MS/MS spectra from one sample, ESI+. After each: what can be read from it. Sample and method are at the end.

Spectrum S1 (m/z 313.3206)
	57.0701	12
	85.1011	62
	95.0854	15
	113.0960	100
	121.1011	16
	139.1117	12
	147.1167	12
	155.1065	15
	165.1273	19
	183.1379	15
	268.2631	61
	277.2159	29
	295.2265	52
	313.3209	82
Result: Losses from the precursor: C2H7N to 268.2631. Ranked ion formulas (unconfirmed): C19H41N2O+, score 0.65. If right, neutral C19H40N2O, [M+H]+. Assuming C19H41N2O+: main product ions: 268.2631 C17H34NO+, 165.1273 C11H17O+, 147.1167 C11H15+, 139.1117 C9H15O+, 121.1011 C9H13+, 113.0960 C7H13O+, 95.0854 C7H11+, 85.1011 C6H13+, 57.0701 C4H9+. RT 817 s.

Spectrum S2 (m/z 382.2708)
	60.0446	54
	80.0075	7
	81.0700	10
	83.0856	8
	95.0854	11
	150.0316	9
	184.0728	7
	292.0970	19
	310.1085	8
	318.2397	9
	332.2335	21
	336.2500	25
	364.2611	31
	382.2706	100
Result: Best ion formula, uncertain: C18H41NO5P+. (p = 0.68). RT 817 s.
Fragment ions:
- 382.2706 = C18H41NO5P+ (precursor)
- 364.2611 = C18H39NO4P+ (H2O lost)
- 184.0728 = C5H15NO4P+ (C13H26O lost)
- 150.0316 = C4H9NO3P+
- 95.0854 = C7H11+
- 83.0856 = C6H11+
- 81.0700 = C6H9+
- 60.0446 = C2H6NO+

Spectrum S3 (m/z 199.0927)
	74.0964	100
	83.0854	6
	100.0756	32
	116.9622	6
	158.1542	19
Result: By mass alone: 83.0854 C6H11+. RT 820 s.

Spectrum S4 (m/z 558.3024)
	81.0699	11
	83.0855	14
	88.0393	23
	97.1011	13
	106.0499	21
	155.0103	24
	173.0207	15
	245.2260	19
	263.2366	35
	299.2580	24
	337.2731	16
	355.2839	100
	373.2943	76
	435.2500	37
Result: By mass alone: 106.0499 C3H8NO3+, 97.1011 C7H13+, 88.0393 C3H6NO2+, 83.0855 C6H11+, 81.0699 C6H9+. Ranked ion formulas (unconfirmed): C24H49NO11P+, score 0.22. RT 813 s.

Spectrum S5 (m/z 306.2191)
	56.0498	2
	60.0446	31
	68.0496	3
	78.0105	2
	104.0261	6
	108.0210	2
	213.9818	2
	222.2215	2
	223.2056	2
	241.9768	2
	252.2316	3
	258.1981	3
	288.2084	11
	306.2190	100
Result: Losses from the precursor: H2O to 288.2084. By mass alone: 68.0496 C4H6N+, 60.0446 C2H6NO+, 56.0498 C3H6N+. Ranked ion formulas (unconfirmed): C16H33ClNO2+, score 0.19. RT 815 s.

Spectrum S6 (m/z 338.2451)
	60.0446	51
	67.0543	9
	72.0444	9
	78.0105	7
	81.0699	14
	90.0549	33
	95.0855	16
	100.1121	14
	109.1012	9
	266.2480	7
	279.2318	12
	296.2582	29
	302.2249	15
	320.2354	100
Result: Losses from the precursor: H2O to 320.2354, 2 H2O to 302.2249. By mass alone: 109.1012 C8H13+, 100.1121 C6H14N+, 95.0855 C7H11+, 90.0549 C3H8NO2+, 81.0699 C6H9+, 72.0444 C3H6NO+, 67.0543 C5H7+, 60.0446 C2H6NO+. Ranked ion formulas (unconfirmed): C16H37NO4P+, score 0.12. RT 810 s.

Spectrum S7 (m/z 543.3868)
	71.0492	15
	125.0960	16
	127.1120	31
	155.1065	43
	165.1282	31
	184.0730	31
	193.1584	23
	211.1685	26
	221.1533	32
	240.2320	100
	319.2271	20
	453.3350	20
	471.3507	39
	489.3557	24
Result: Losses from the precursor: 3 H2O to 489.3557. By mass alone: 155.1065 C9H15O2+, 127.1120 C8H15O+, 125.0960 C8H13O+, 71.0492 C4H7O+. RT 807 s.

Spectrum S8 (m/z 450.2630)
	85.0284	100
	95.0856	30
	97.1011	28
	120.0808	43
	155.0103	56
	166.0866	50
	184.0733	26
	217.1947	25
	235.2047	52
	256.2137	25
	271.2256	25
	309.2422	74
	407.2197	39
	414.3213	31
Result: Best ion formula, uncertain: C28H36NO4+. The call may need more than this one scan. (p = 0.61). RT 805 s.
Fragment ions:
- 235.2047 = C16H27O+
- 217.1947 = C16H25+
- 184.0733 = C9H12O4+•
- 166.0866 = C9H12NO2+
- 120.0808 = C8H10N+
- 97.1011 = C7H13+
- 95.0856 = C7H11+
- 85.0284 = C4H5O2+

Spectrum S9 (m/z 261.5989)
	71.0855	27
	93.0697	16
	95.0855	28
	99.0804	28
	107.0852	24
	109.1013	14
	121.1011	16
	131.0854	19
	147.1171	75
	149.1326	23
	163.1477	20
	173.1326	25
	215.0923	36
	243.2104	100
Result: Unknown. RT 812 s.

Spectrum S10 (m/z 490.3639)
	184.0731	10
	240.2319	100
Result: Ranked ion formulas (unconfirmed): C28H48N3O4+, score 0.54. If right, neutral C28H47N3O4, [M+H]+. RT 811 s.

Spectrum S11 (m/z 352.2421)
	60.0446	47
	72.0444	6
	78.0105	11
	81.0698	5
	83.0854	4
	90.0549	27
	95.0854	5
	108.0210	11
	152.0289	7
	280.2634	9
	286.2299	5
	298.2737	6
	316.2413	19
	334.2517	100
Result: By mass alone: 95.0854 C7H11+, 90.0549 C3H8NO2+, 72.0444 C3H6NO+, 60.0446 C2H6NO+. RT 817 s.

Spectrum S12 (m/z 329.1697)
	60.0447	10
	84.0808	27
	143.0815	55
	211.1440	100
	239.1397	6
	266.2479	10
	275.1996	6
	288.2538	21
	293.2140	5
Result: By mass alone: 143.0815 C6H11N2O2+, 84.0808 C5H10N+, 60.0447 C2H6NO+. Possible markers: 84.0808 (lysine or pipecolate immonium). Ranked ion formulas (unconfirmed): C15H25N2O6+, score 0.10. RT 804 s.

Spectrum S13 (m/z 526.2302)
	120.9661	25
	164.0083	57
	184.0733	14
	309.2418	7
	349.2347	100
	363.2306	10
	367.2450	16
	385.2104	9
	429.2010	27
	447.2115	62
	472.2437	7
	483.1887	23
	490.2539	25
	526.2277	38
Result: Losses from the precursor: HCl to 490.2539. RT 812 s.

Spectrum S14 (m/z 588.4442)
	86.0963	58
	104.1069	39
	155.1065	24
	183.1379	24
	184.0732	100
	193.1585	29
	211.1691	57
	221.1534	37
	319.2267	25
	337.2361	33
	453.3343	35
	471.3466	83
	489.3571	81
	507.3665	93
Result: By mass alone: 155.1065 C9H15O2+, 104.1069 C5H14NO+, 86.0963 C5H12N+. Possible markers: 104.1069 (choline). RT 820 s.

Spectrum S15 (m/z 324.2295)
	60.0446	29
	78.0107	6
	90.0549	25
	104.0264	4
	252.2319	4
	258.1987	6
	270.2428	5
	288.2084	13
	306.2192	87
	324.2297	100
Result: Losses from the precursor: H2O to 306.2192, 2 H2O to 288.2084. By mass alone: 90.0549 C3H8NO2+, 60.0446 C2H6NO+. Ranked ion formulas (unconfirmed): C16H35ClNO3+, score 0.21; C15H35NO4P+, score 0.17. RT 805 s.

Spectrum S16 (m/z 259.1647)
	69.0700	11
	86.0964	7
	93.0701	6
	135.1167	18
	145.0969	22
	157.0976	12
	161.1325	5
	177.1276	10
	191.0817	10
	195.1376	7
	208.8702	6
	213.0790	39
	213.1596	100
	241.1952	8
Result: C12H23N2O4+; most likely C12H22N2O4 as [M+H]+. No structure assigned. Class: Carboxylic acids and derivatives. (p = 0.85). RT 810 s.
Fragment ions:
- 213.1596 = C11H21N2O2+ (CH2O2 lost)
- 157.0976 = C7H13N2O2+ (C5H10O2 lost)
- 145.0969 = C6H13N2O2+ (C6H10O2 lost)
- 135.1167 = C10H15+ (C2H8N2O4 lost)
- 93.0701 = C7H9+ (C5H14N2O4 lost)
- 86.0964 = C5H12N+ (C7H11NO4 lost)
- 69.0700 = C5H9+ (C7H14N2O4 lost)

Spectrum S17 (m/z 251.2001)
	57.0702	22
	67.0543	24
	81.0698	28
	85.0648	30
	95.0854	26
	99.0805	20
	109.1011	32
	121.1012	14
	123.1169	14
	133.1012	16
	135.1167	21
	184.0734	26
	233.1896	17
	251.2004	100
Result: Losses from the precursor: H2O to 233.1896. By mass alone: 135.1167 C10H15+, 133.1012 C10H13+, 123.1169 C9H15+, 121.1012 C9H13+, 109.1011 C8H13+, 99.0805 C6H11O+, 95.0854 C7H11+, 85.0648 C5H9O+, 81.0698 C6H9+, 67.0543 C5H7+, 57.0702 C4H9+. RT 804 s.

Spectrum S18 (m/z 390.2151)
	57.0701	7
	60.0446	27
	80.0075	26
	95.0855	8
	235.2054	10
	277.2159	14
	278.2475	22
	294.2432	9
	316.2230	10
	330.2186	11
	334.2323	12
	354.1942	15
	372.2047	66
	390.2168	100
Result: Losses from the precursor: H2O to 372.2047, 2 H2O to 354.1942. By mass alone: 95.0855 C7H11+, 60.0446 C2H6NO+, 57.0701 C4H9+. RT 814 s.

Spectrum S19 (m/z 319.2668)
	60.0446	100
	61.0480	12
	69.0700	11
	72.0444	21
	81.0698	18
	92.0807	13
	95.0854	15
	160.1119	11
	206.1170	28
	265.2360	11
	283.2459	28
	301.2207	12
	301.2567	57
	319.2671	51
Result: C17H36NO4+; most likely C17H35NO4 as [M+H]+. No structure assigned. The selected precursor is its M+1 isotope peak. (p = 0.83). RT 800 s.

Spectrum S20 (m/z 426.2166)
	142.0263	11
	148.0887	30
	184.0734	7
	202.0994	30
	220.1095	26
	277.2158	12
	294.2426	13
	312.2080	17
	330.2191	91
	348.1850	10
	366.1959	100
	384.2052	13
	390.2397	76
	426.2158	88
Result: Losses from the precursor: HCl to 390.2397, C2H4O2 to 366.1959. RT 801 s.

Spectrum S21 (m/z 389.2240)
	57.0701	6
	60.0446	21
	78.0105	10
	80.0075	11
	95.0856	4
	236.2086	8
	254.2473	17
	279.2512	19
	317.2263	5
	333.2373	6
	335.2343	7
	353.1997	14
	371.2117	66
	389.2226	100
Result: By mass alone: 95.0856 C7H11+, 60.0446 C2H6NO+, 57.0701 C4H9+. Ranked ion formulas (unconfirmed): C22H30FN2O3+, score 0.16. RT 814 s.

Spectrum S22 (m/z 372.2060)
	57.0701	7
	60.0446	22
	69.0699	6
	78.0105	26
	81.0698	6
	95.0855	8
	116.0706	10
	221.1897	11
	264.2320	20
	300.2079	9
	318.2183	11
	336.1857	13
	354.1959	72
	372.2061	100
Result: Losses from the precursor: H2O to 354.1959, 2 H2O to 336.1857. By mass alone: 116.0706 C5H10NO2+, 95.0855 C7H11+, 81.0698 C6H9+, 69.0699 C5H9+, 60.0446 C2H6NO+, 57.0701 C4H9+. RT 809 s.

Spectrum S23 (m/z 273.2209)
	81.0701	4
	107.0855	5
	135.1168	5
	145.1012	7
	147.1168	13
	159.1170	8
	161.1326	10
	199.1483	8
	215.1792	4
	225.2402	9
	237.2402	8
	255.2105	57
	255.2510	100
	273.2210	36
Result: The ion is C19H29O+. RT 809 s.

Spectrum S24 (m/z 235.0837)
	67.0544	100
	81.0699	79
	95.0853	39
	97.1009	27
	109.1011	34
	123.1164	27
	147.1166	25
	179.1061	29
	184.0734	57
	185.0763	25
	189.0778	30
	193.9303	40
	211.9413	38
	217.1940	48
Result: Losses from the precursor: CH2O2 to 189.0778. By mass alone: 97.1009 C7H13+, 95.0853 C7H11+, 81.0699 C6H9+, 67.0544 C5H7+. Ranked ion formulas (unconfirmed): C9H16ClN2O3+, score 0.14. RT 806 s.

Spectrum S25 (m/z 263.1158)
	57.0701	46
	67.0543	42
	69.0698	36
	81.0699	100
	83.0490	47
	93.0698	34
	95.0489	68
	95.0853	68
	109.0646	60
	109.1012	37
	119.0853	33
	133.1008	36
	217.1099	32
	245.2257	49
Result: Losses from the precursor: CH2O2 to 217.1099. By mass alone: 133.1008 C10H13+, 119.0853 C9H11+, 109.1012 C8H13+, 109.0646 C7H9O+, 95.0853 C7H11+, 95.0489 C6H7O+, 93.0698 C7H9+, 83.0490 C5H7O+, 81.0699 C6H9+, 69.0698 C5H9+, 67.0543 C5H7+, 57.0701 C4H9+. Ranked ion formulas (unconfirmed): C11H20ClN2O3+, score 0.10. RT 806 s.

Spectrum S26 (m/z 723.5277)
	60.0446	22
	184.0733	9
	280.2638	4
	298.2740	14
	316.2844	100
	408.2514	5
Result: By mass alone: 60.0446 C2H6NO+. Ranked ion formulas (unconfirmed): C42H72N2NaO6+, score 0.12. RT 816 s.

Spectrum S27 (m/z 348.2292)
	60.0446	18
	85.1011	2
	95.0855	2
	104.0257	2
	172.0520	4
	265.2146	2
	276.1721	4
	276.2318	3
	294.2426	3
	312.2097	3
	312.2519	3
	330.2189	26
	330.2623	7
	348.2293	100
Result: Losses from the precursor: H2O to 330.2189, HCl to 312.2519. By mass alone: 95.0855 C7H11+, 85.1011 C6H13+, 60.0446 C2H6NO+. Ranked ion formulas (unconfirmed): C17H35NO4P+, score 0.23. RT 803 s.

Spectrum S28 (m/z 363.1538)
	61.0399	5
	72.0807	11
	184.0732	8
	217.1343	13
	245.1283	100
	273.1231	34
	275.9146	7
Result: Best ion formula, uncertain: C14H29NaO7P+. Another ion of the same compound would help confirm this. (p = 0.55). RT 806 s.
Fragment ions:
- 273.1231 = C11H23NaO4P+ (C3H6O3 lost)
- 245.1283 = C10H23NaO3P+ (C4H6O4 lost)

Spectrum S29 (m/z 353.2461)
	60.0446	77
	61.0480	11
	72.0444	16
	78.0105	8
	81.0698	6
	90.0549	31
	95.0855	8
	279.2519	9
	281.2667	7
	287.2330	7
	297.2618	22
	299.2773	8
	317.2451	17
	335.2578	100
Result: Best ion formula, uncertain: C24H33O2+. This scan alone may not settle the call. RT 814 s.

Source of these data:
Organism or sample type: Homo sapiens
Method: LC-MS/MS positive, data-dependent MS2 setting IE1
Material: vaginal fluid
Study: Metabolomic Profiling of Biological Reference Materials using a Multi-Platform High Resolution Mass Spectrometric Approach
Keywords: Metabolomics, Biofluid
